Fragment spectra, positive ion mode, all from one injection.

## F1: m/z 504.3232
{"peaks": [[375.1715, 1000, "C21H28O4P+ (loss of C8H19N)"], [319.1088, 476, "C17H20O4P+ (loss of C12H27N)"], [431.2339, 389, "C25H36O4P+ (loss of C4H11N)"], [263.0462, 242, "C13H12O4P+"], [487.2965, 223, "C29H44O4P+ (loss of NH3)"]]}
Result: Tentatively CC(C)(C)c1cc2c(c(C(C)(C)C)c1)OP(=O)(O)Oc1c(cc(C(C)(C)C)cc1C(C)(C)C)C2 (C29H43O4P, [M+NH4]+). (p = 0.63). Retention time: 364 s.
Ranked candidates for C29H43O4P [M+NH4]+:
- CC(C)(C)c1cc2c(c(C(C)(C)C)c1)OP(=O)(O)Oc1c(cc(C(C)(C)C)cc1C(C)(C)C)C2 (0.63)
- none of these (0.37)

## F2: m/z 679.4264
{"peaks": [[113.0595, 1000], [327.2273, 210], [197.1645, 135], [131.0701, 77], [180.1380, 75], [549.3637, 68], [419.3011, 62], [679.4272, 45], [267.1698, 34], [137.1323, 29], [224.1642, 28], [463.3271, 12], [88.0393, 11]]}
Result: Small ions: 131.0701 C6H11O3+, 113.0595 C6H9O2+. Ranked ion formulas (unconfirmed): C35H59N4O9+ 0.28. Retention time: 315 s.

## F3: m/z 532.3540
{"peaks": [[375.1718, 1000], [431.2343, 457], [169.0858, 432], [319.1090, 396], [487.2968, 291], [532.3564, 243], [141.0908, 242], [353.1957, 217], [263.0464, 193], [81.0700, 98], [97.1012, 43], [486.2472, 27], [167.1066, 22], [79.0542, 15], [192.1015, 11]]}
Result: Mass differences fit C2H7N to 487.2968. Ranked ion formulas (unconfirmed): C31H51NO4P+ 0.64. Top candidate: [M+H]+ of C31H50NO4P. If C31H51NO4P+: fragments: 487.2968 C29H44O4P+, 431.2343 C25H36O4P+, 375.1718 C21H28O4P+, 319.1090 C17H20O4P+, 263.0464 C13H12O4P+, 97.1012 C7H13+, 81.0700 C6H9+. Retention time: 359 s.

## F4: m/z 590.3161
{"peaks": [[113.0595, 1000, "C6H9O2+"], [177.0909, 362, "C11H13O2+"], [267.1224, 251, "C14H19O5+"], [327.1797, 248, "C17H27O6+"], [89.0596, 196, "C4H9O2+"], [239.1275, 164, "C13H19O4+"], [133.0858, 121, "C6H13O3+"], [355.1749, 90, "C18H27O7+"], [149.0960, 77, "C10H13O+"], [177.1117, 72, "C8H17O4+"], [88.0393, 67], [267.1675, 65], [221.1174, 51, "C13H17O3+"], [131.0701, 45, "C6H11O3+"], [397.2330, 41], [195.1224, 35], [109.0647, 31], [399.2007, 29]]}
Result: Likely formula C28H44O12 ([M+NH4]+, ion C28H48NO12+). (p = 0.81). Retention time: 279 s.

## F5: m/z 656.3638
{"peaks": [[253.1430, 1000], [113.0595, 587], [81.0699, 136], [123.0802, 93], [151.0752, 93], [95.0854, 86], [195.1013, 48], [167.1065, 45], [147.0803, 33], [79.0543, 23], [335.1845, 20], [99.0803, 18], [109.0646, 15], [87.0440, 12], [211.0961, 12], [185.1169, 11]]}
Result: Ranked ion formulas (unconfirmed): C33H54NO12+ 0.73. Top candidate: [M+NH4]+ of C33H50O12. If C33H54NO12+: main product ions: 253.1430 C14H21O4+, 195.1013 C11H15O3+, 167.1065 C10H15O2+, 151.0752 C9H11O2+, 123.0802 C8H11O+, 113.0595 C6H9O2+, 95.0854 C7H11+, 81.0699 C6H9+. Retention time: 364 s.

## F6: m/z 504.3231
{"peaks": [[375.1714, 1000, "C21H28O4P+ (loss of C8H19N)"], [431.2338, 450, "C25H36O4P+ (loss of C4H11N)"], [319.1087, 438, "C17H20O4P+ (loss of C12H27N)"], [487.2964, 266, "C29H44O4P+ (loss of NH3)"], [263.0461, 218, "C13H12O4P+"]]}
Result: Tentatively CC(C)(C)c1cc2c(c(C(C)(C)C)c1)OP(=O)(O)Oc1c(cc(C(C)(C)C)cc1C(C)(C)C)C2 (C29H43O4P, [M+NH4]+). (p = 0.63). Retention time: 359 s.
Ranked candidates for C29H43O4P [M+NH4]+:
- CC(C)(C)c1cc2c(c(C(C)(C)C)c1)OP(=O)(O)Oc1c(cc(C(C)(C)C)cc1C(C)(C)C)C2 (0.63)
- none of these (0.37)

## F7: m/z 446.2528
{"peaks": [[446.2531, 1000, "precursor"], [192.1016, 856, "C11H14NO2+"], [123.1166, 415, "C9H15+"], [180.1017, 221, "C10H14NO2+"], [151.1116, 147, "C10H15O+"], [250.1435, 118, "C14H20NO3+ (loss of C11H16O3)"], [221.1535, 95, "C14H21O2+"], [152.0705, 91, "C8H10NO2+"], [99.0439, 78, "C5H7O2+"], [400.2113, 75, "C23H30NO5+ (loss of C2H6O)"], [267.1586, 69, "C15H23O4+ (loss of C10H13NO2)"], [164.0704, 68, "C9H10NO2+"], [279.1460, 48], [134.0599, 41, "C8H8NO+"], [209.1533, 40, "C13H21O2+"], [81.0699, 40, "C6H9+"], [169.1222, 38, "C10H17O2+"], [280.1537, 37, "C15H22NO4+ (loss of C10H14O2)"]]}
Result: Likely formula C25H35NO6 ([M+H]+, ion C25H36NO6+). (p = 0.83). Retention time: 315 s.

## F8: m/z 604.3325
{"peaks": [[113.0596, 1000, "C6H9O2+"], [151.0752, 162, "C9H11O2+"], [127.0752, 139, "C7H11O2+"], [195.1014, 89, "C11H15O3+"], [123.0803, 47, "C8H11O+"], [167.1065, 45, "C10H15O2+"], [413.2169, 44, "C21H33O8+ (loss of C8H17NO4)"], [95.0854, 35], [109.0647, 21], [147.0803, 17], [133.0646, 14]]}
Result: Likely formula C29H46O12 ([M+NH4]+, ion C29H50NO12+). (p = 0.87). Retention time: 307 s.

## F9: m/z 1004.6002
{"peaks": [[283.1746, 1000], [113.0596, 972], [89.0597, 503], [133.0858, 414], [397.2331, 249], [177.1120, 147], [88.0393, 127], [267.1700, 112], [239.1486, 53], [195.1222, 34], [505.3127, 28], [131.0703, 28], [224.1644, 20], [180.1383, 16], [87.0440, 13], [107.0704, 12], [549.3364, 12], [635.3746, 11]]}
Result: Small ions: 133.0858 C6H13O3+, 113.0596 C6H9O2+, 89.0597 C4H9O2+, 88.0393 C3H6NO2+. Often a marker: 133.0858 (polyethylene glycol unit), 89.0597 (polyethylene glycol unit); isomers are possible. Retention time: 323 s.

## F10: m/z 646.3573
{"peaks": [[113.0596, 1000, "C6H9O2+"], [123.1167, 611, "C9H15+"], [211.0963, 564, "C11H15O4+"], [646.3592, 486, "precursor"], [379.2114, 167, "C21H31O6+"], [127.0752, 148, "C7H11O2+"], [253.1431, 114, "C14H21O4+"], [151.1117, 107, "C10H15O+"], [600.3163, 99, "C33H46NO9+ (loss of C2H6O)"], [167.0703, 98, "C9H11O3+"], [254.1466, 96], [157.0860, 93, "C8H13O3+"], [81.0700, 91, "C6H9+"], [114.0630, 76], [246.1122, 67, "C14H16NO3+"], [478.2430, 66, "C25H36NO8+ (loss of C10H16O2)"], [178.0861, 66, "C10H12NO2+"], [467.2629, 57, "C25H39O8+ (loss of C10H13NO2)"]]}
Result: Ion formula probably C35H52NO10+. (p = 0.65). Retention time: 357 s.

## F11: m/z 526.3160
{"peaks": [[178.0861, 1000, "C10H12NO2+"], [526.3157, 447, "precursor"], [346.2011, 339, "C20H28NO4+ (loss of C11H16O2)"], [358.2012, 234, "C21H28NO4+ (loss of C10H16O2)"], [166.0861, 203, "C9H12NO2+"], [150.0549, 101, "C8H8NO2+"], [300.1587, 89, "C18H22NO3+"], [138.0548, 83, "C7H8NO2+"], [480.2739, 80, "C29H38NO5+ (loss of C2H6O)"], [121.1011, 57, "C9H13+"], [135.1167, 47, "C10H15+"], [192.1017, 43, "C11H14NO2+"], [89.0597, 39], [109.1011, 36], [133.0858, 33], [107.0854, 30], [113.0595, 28], [97.0648, 24]]}
Result: Ion formula probably C31H44NO6+. (p = 0.79). Retention time: 356 s.

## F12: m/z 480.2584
{"peaks": [[113.0596, 1000, "C6H9O2+"], [213.1120, 900, "C11H17O4+"], [227.0832, 604], [143.0702, 597, "C7H11O3+"], [135.0803, 274, "C9H11O+"], [147.0803, 248, "C10H11O+"], [480.2604, 191, "precursor"], [308.2939, 172], [169.0856, 93, "C9H13O3+"], [140.1432, 92, "C9H18N+"], [434.2186, 90, "C23H32NO7+ (loss of C2H6O)"], [192.1017, 76, "C11H14NO2+"], [173.0952, 76, "C12H13O+"], [141.0909, 62, "C8H13O2+"], [277.1428, 50, "C16H21O4+"], [330.1695, 44, "C19H24NO4+ (loss of C6H14O4)"], [161.0364, 42], [301.1639, 38]]}
Result: Ion formula probably C25H38NO8+. (p = 0.58). Retention time: 296 s.

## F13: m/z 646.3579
{"peaks": [[113.0596, 1000, "C6H9O2+"], [123.1167, 133, "C9H15+"], [646.3600, 128, "precursor"], [211.0964, 93, "C11H15O4+"], [478.2433, 78, "C25H36NO8+ (loss of C10H16O2)"], [379.2113, 39], [600.3159, 38], [157.0860, 29], [135.0803, 28], [420.2014, 28], [221.1535, 25], [192.1018, 25], [121.1011, 21], [81.0700, 21], [127.0752, 20], [248.1280, 20], [151.1116, 20], [167.0703, 20]]}
Result: Ion formula probably C35H52NO10+. (p = 0.65). Retention time: 350 s.

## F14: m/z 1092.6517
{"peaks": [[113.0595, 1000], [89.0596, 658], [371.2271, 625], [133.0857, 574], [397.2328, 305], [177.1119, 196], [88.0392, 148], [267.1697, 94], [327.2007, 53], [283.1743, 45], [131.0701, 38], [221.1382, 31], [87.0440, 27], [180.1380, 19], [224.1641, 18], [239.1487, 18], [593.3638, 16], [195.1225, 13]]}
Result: Small ions: 133.0857 C6H13O3+, 113.0595 C6H9O2+, 89.0596 C4H9O2+, 88.0392 C3H6NO2+. Often a marker: 133.0857 (polyethylene glycol unit), 89.0596 (polyethylene glycol unit); isomers are possible. Retention time: 319 s.

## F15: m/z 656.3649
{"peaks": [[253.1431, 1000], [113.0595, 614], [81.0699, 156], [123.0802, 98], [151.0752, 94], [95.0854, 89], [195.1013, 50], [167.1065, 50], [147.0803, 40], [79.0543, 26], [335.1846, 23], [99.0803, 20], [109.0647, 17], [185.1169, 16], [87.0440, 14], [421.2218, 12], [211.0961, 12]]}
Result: Small ions: 123.0802 C8H11O+, 113.0595 C6H9O2+, 95.0854 C7H11+, 81.0699 C6H9+. Ranked ion formulas (unconfirmed): C33H54NO12+ 0.19. Retention time: 364 s.

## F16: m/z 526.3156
{"peaks": [[526.3173, 1000, "precursor"], [480.2747, 746, "C29H38NO5+ (loss of C2H6O)"], [358.2010, 729, "C21H28NO4+ (loss of C10H16O2)"], [113.0597, 587, "C6H9O2+"], [192.1017, 543, "C11H14NO2+"], [178.0862, 374, "C10H12NO2+"], [89.0598, 357], [109.1011, 258, "C8H13+"], [133.0860, 251], [123.1165, 175, "C9H15+"], [330.2072, 131, "C20H28NO3+ (loss of C11H16O3)"], [180.1019, 124, "C10H14NO2+"], [169.1222, 111, "C10H17O2+"], [151.1120, 105, "C10H15O+"], [137.0960, 100, "C9H13O+"], [253.1445, 85], [81.0701, 85, "C6H9+"], [95.0854, 80, "C7H11+"]]}
Result: Ion formula probably C31H44NO6+. (p = 0.79). Retention time: 367 s.

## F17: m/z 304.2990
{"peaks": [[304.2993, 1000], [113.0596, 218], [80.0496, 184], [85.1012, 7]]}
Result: Composition C21H38N+; not identified further. Retention time: 361 s.

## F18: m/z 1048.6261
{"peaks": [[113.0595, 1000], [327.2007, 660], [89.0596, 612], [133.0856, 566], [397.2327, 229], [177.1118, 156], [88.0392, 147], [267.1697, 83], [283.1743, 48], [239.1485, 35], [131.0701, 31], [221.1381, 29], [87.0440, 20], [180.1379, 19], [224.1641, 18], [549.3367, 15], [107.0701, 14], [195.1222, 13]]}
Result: Small ions: 133.0856 C6H13O3+, 113.0595 C6H9O2+, 89.0596 C4H9O2+, 88.0392 C3H6NO2+. Often a marker: 133.0856 (polyethylene glycol unit), 89.0596 (polyethylene glycol unit); isomers are possible. Retention time: 320 s.

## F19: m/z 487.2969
{"peaks": [[375.1716, 1000, "C21H28O4P+ (loss of C8H16)"], [319.1088, 539, "C17H20O4P+ (loss of C12H24)"], [263.0463, 401, "C13H12O4P+"], [431.2339, 187, "C25H36O4P+ (loss of C4H8)"], [487.2951, 17, "precursor"]]}
Result: Tentatively CC(C)(C)c1cc2c(c(C(C)(C)C)c1)OP(=O)(O)Oc1c(cc(C(C)(C)C)cc1C(C)(C)C)C2 (C29H43O4P, [M+H]+). Class: Organic phosphoric acids and derivatives. (p = 0.54). Retention time: 366 s.
Ranked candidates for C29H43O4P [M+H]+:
- CC(C)(C)c1cc2c(c(C(C)(C)C)c1)OP(=O)(O)Oc1c(cc(C(C)(C)C)cc1C(C)(C)C)C2 (0.54)
- CC(C)(C)c1ccc2c(C(C)(C)C)c1Cc1c(C(C)(C)C)ccc(c1C(C)(C)C)OP(=O)(O)O2 (0.04)
- COP1(=O)Oc2c(cc(C(C)(C)C)cc2C(C)(C)C)-c2cc(C(C)(C)C)cc(C(C)(C)C)c2O1 (0.04)
- CC(C)(C)c1cc2c(c(C(C)(C)C)c1)Cc1c(cc(C(C)(C)C)cc1C(C)(C)C)OP(=O)(O)O2 (0.04)
- none of these (0.34)

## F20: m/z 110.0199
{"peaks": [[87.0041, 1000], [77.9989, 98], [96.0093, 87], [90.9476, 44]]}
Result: Reads as magnesium adduct ion (MgC2H4N3O+). This scan alone may not settle the call. (p = 0.90). Retention time: 285 s.

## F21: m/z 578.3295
{"peaks": [[192.1017, 1000, "C11H14NO2+"], [113.0596, 722, "C6H9O2+"], [578.3322, 566, "precursor"], [89.0597, 401], [133.0858, 293], [164.0704, 141, "C9H10NO2+"], [532.2903, 131, "C29H42NO8+ (loss of C2H6O)"], [123.1167, 109, "C9H15+"], [114.0630, 108], [186.0912, 81, "C12H12NO+"], [267.1705, 56], [88.0393, 46], [134.0599, 44], [296.1484, 32], [156.1020, 30], [131.0703, 29], [364.1750, 26], [151.1115, 25]]}
Result: Ion formula probably C31H48NO9+. This scan alone may not settle the call. (p = 0.75). Retention time: 316 s.

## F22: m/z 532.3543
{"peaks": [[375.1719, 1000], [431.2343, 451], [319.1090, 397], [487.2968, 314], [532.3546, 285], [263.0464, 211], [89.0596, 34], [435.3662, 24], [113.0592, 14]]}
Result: Mass differences fit C2H7N to 487.2968. Ranked ion formulas (unconfirmed): C31H51NO4P+ 0.83. Top candidate: [M+H]+ of C31H50NO4P. If C31H51NO4P+: main product ions: 487.2968 C29H44O4P+, 431.2343 C25H36O4P+, 375.1719 C21H28O4P+, 319.1090 C17H20O4P+, 263.0464 C13H12O4P+. Retention time: 366 s.

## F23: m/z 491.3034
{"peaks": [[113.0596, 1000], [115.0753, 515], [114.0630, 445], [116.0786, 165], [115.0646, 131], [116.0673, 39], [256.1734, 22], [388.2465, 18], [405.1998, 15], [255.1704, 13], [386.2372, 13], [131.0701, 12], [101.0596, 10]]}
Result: Small ions: 115.0753 C6H11O2+, 113.0596 C6H9O2+. Retention time: 289 s.

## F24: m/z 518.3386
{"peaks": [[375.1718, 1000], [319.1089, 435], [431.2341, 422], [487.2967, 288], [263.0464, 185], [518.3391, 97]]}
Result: Mass differences fit CH5N to 487.2967. Ranked ion formulas (unconfirmed): C30H49NO4P+ 0.42. Retention time: 360 s.

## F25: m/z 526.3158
{"peaks": [[178.0862, 1000, "C10H12NO2+"], [358.2013, 526, "C21H28NO4+ (loss of C10H16O2)"], [526.3160, 459, "precursor"], [346.2012, 219, "C20H28NO4+ (loss of C11H16O2)"], [150.0549, 131, "C8H8NO2+"], [89.0597, 78], [166.0862, 73, "C9H12NO2+"], [300.1589, 72, "C18H22NO3+"], [133.0858, 52], [135.1166, 44, "C10H15+"], [113.0596, 38], [146.0599, 38], [192.1016, 37], [97.0647, 33], [244.0965, 33], [138.0548, 32], [153.1272, 29], [107.0856, 28]]}
Result: Ion formula probably C31H44NO6+. (p = 0.79). Retention time: 349 s.

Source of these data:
Organism or sample type: Homo sapiens
MS platform: Q Exactive
Run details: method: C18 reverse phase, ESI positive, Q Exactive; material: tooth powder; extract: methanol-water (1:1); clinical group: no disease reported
Title: phase2 1000 teeth
